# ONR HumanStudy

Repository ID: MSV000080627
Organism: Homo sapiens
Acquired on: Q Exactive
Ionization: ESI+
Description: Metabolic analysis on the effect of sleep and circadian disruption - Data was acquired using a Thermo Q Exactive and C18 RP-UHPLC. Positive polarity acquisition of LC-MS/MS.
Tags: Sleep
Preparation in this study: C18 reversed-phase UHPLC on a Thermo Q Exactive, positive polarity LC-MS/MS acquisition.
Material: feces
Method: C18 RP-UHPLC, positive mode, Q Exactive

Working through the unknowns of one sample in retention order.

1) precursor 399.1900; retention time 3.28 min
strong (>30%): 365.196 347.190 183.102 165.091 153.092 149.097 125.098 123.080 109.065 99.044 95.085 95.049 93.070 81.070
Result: Fragments with one fitting formula: 95.085 C7H11+, 93.070 C7H9+, 81.070 C6H9+. Ranked ion formulas (unconfirmed): C22H27N2O5+ (score 0.24, explains 85%).

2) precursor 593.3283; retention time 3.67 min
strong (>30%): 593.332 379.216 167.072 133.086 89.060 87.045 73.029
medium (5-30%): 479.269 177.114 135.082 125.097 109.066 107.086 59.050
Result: Fragments with one fitting formula: 107.086 C8H11+, 89.060 C4H9O2+, 87.045 C4H7O2+, 73.029 C3H5O2+, 59.050 C3H7O+.

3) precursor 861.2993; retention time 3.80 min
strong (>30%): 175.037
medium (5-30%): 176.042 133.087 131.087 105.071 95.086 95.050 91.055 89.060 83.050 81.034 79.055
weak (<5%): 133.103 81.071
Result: Fragments with one fitting formula: 105.071 C8H9+, 95.086 C7H11+, 91.055 C7H7+, 89.060 C4H9O2+, 79.055 C6H7+.

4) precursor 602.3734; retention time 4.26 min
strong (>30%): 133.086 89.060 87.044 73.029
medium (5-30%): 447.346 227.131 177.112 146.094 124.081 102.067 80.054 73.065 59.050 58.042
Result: Fragments with one fitting formula: 89.060 C4H9O2+, 87.044 C4H7O2+, 73.029 C3H5O2+, 59.050 C3H7O+.

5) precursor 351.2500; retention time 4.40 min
strong (>30%): 147.119 125.097 121.103 [C9H13+] 119.086 [C9H11+] 109.102 [C8H13+] 107.086 [C8H11+] 99.080 [C6H11O+] 95.085 [C7H11+] 93.070 [C7H9+] 83.086 [C6H11+] 81.070 [C6H9+] 79.055 [C6H7+] 71.086 [C5H11+] 67.055 [C5H7+]
Result: Tentative composition C21H35O4+. Confidence 0.80.

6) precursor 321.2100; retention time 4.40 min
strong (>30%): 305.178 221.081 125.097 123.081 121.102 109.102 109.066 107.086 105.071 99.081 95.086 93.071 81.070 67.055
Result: Fragments with one fitting formula: 121.102 C9H13+, 109.102 C8H13+, 109.066 C7H9O+, 107.086 C8H11+, 105.071 C8H9+, 95.086 C7H11+, 93.071 C7H9+, 81.070 C6H9+, 67.055 C5H7+.

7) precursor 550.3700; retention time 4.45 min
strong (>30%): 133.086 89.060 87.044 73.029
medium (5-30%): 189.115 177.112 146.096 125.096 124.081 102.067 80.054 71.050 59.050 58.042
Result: Fragments with one fitting formula: 89.060 C4H9O2+, 87.044 C4H7O2+, 73.029 C3H5O2+, 59.050 C3H7O+. Ranked ion formulas (unconfirmed): C31H52NO7+ (score 0.19, explains 90%).

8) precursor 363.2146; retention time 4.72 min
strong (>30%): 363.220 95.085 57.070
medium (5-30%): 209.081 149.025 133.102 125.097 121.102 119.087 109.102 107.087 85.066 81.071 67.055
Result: Fragments with one fitting formula: 121.102 C9H13+, 109.102 C8H13+, 107.087 C8H11+, 95.085 C7H11+, 81.071 C6H9+, 67.055 C5H7+, 57.070 C4H9+.

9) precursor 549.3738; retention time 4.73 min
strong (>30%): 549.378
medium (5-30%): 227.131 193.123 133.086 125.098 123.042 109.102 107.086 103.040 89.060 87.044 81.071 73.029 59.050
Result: Fragments with one fitting formula: 109.102 C8H13+, 107.086 C8H11+, 89.060 C4H9O2+, 87.044 C4H7O2+, 81.071 C6H9+, 73.029 C3H5O2+, 59.050 C3H7O+. Ranked ion formulas (unconfirmed): C27H53N2O9+ (score 0.11, explains 89%).

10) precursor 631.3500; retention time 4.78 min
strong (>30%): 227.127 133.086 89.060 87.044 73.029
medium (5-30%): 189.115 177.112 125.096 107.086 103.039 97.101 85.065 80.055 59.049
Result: Fragments with one fitting formula: 107.086 C8H11+, 103.039 C4H7O3+, 97.101 C7H13+, 89.060 C4H9O2+, 87.044 C4H7O2+, 73.029 C3H5O2+, 59.049 C3H7O+.

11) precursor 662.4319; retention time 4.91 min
strong (>30%): 133.086 [C6H13O3+] 89.060 [C4H9O2+] 87.044 [C4H7O2+]
medium (5-30%): 447.346 177.112 [C8H17O4+] 103.039 [C4H7O3+] 102.068 101.060 [C5H9O2+] 85.065 [C5H9O+] 80.055 73.065 [C4H9O+] 73.029 [C3H5O2+] 59.050 [C3H7O+]
weak (<5%): 103.075 [C5H11O2+]
Result: Likely formula C30H60O14 ([M+NH4]+, ion C30H64NO14+). Confidence 0.82.
Possible structures for C30H60O14 [M+NH4]+ (probability): C=CCOCCOCCOCCOCCOCCOCCOCCOCCOCCOCCOCCOCCOCCOC (0.18); COCCOCCOCCOCCOCCOCCOCCOCCOCCOCCOCCOCCC(=O)OC(C)(C)C (0.04); CCOC(=O)CCOCCOCCOCCOCCOCCOCCOCCOCCOCCOCCOCCOC(C)C (0.03); something else (0.75)

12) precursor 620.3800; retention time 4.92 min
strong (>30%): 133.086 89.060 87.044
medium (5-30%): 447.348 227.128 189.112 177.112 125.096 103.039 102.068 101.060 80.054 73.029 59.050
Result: Fragments with one fitting formula: 103.039 C4H7O3+, 89.060 C4H9O2+, 87.044 C4H7O2+, 73.029 C3H5O2+, 59.050 C3H7O+. Ranked ion formulas (unconfirmed): C34H54NO9+ (score 0.10, explains 96%).

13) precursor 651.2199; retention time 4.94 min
strong (>30%): 337.104
medium (5-30%): 338.107 133.086 89.060 87.044 [C4H7O2+] 73.029 [C3H5O2+]
weak (<5%): 177.112 59.050
Result: Tentative composition C36H36NaO10+. Confidence 0.83.

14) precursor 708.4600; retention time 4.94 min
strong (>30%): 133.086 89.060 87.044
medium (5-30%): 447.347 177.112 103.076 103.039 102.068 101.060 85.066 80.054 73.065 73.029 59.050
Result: Fragments with one fitting formula: 103.076 C5H11O2+, 103.039 C4H7O3+, 89.060 C4H9O2+, 87.044 C4H7O2+, 73.029 C3H5O2+, 59.050 C3H7O+. Ranked ion formulas (unconfirmed): C39H67NO8P+ (score 0.34, explains 85%).

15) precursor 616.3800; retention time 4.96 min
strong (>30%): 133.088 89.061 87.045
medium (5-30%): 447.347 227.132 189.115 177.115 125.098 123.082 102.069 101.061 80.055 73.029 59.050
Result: Fragments with one fitting formula: 101.061 C5H9O2+, 89.061 C4H9O2+, 87.045 C4H7O2+, 73.029 C3H5O2+, 59.050 C3H7O+.

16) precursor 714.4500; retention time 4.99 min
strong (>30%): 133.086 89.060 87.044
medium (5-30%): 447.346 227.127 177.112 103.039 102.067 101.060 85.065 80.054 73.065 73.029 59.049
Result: Fragments with one fitting formula: 103.039 C4H7O3+, 89.060 C4H9O2+, 87.044 C4H7O2+, 73.029 C3H5O2+, 59.049 C3H7O+.

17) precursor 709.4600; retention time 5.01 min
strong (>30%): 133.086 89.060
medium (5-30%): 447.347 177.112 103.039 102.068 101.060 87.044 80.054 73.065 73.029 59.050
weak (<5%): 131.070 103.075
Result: Fragments with one fitting formula: 103.039 C4H7O3+, 89.060 C4H9O2+, 87.044 C4H7O2+, 73.029 C3H5O2+, 59.050 C3H7O+.

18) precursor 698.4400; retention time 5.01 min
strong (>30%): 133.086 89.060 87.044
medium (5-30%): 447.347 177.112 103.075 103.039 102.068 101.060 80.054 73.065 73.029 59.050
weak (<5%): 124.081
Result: Fragments with one fitting formula: 103.039 C4H7O3+, 89.060 C4H9O2+, 87.044 C4H7O2+, 73.029 C3H5O2+, 59.050 C3H7O+. Ranked ion formulas (unconfirmed): C37H65NO9P+ (score 0.15, explains 90%).

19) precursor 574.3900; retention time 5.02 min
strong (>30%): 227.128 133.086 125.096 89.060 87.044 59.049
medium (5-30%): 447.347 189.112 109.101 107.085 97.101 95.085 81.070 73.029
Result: Fragments with one fitting formula: 109.101 C8H13+, 97.101 C7H13+, 89.060 C4H9O2+, 87.044 C4H7O2+, 81.070 C6H9+, 73.029 C3H5O2+, 59.049 C3H7O+. Ranked ion formulas (unconfirmed): C30H56NO9+ (score 0.12, explains 100%).

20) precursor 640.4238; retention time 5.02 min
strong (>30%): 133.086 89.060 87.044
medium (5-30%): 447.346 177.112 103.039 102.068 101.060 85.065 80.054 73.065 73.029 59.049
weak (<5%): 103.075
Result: Fragments with one fitting formula: 103.039 C4H7O3+, 89.060 C4H9O2+, 87.044 C4H7O2+, 73.029 C3H5O2+, 59.049 C3H7O+. Ranked ion formulas (unconfirmed): C31H62NO12+ (score 0.10, explains 90%).

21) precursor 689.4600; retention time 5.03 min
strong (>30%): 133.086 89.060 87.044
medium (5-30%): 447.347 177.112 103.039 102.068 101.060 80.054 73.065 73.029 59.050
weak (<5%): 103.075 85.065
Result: Fragments with one fitting formula: 103.039 C4H7O3+, 89.060 C4H9O2+, 87.044 C4H7O2+, 73.029 C3H5O2+, 59.050 C3H7O+. Ranked ion formulas (unconfirmed): C40H65O9+ (score 0.11, explains 90%).

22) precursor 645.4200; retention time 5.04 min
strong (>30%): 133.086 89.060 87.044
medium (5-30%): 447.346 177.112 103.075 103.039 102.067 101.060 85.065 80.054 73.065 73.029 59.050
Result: Fragments with one fitting formula: 103.039 C4H7O3+, 89.060 C4H9O2+, 87.044 C4H7O2+, 73.029 C3H5O2+, 59.050 C3H7O+. Ranked ion formulas (unconfirmed): C34H61O11+ (score 0.11, explains 93%).

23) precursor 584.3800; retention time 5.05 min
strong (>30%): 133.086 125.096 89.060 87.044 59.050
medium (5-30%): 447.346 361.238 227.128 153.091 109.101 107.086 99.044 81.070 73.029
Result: Fragments with one fitting formula: 109.101 C8H13+, 107.086 C8H11+, 89.060 C4H9O2+, 87.044 C4H7O2+, 81.070 C6H9+, 73.029 C3H5O2+, 59.050 C3H7O+. Ranked ion formulas (unconfirmed): C31H54NO9+ (score 0.17, explains 100%).

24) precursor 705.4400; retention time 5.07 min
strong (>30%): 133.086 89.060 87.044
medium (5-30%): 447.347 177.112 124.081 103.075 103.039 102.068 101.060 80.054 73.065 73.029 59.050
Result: Fragments with one fitting formula: 103.039 C4H7O3+, 89.060 C4H9O2+, 87.044 C4H7O2+, 73.029 C3H5O2+, 59.050 C3H7O+. Ranked ion formulas (unconfirmed): C36H65O13+ (score 0.12, explains 90%).

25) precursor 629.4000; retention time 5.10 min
strong (>30%): 133.086 [C6H13O3+] 89.060 [C4H9O2+] 87.044 [C4H7O2+] 73.029 [C3H5O2+]
medium (5-30%): 447.348 [C28H47O4+] 177.112 [C8H17O4+] 103.075 [C5H11O2+] 102.068 101.060 [C5H9O2+] 87.062 85.065 [C5H9O+] 80.054 73.065 [C4H9O+] 59.050 [C3H7O+]
Result: Tentative composition C32H57N2O10+. Another ion of the same compound would help confirm this. Confidence 0.83.

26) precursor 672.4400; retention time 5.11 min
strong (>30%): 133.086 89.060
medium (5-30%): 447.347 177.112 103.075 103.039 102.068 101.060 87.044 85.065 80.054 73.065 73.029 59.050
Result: Fragments with one fitting formula: 103.039 C4H7O3+, 89.060 C4H9O2+, 87.044 C4H7O2+, 73.029 C3H5O2+, 59.050 C3H7O+.

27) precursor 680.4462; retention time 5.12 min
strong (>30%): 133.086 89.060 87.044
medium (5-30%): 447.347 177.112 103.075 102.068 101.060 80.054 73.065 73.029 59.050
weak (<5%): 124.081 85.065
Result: Fragments with one fitting formula: 89.060 C4H9O2+, 87.044 C4H7O2+, 73.029 C3H5O2+, 59.050 C3H7O+. Ranked ion formulas (unconfirmed): C34H67NO10P+ (score 0.13, explains 87%).

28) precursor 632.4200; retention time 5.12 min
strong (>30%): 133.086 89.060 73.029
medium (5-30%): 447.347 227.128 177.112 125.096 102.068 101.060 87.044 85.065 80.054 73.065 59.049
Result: Fragments with one fitting formula: 89.060 C4H9O2+, 87.044 C4H7O2+, 73.029 C3H5O2+, 59.049 C3H7O+.

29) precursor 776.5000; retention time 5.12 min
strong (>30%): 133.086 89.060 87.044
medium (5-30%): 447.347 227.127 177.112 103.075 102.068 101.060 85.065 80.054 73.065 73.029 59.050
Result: Fragments with one fitting formula: 89.060 C4H9O2+, 87.044 C4H7O2+, 73.029 C3H5O2+, 59.050 C3H7O+.
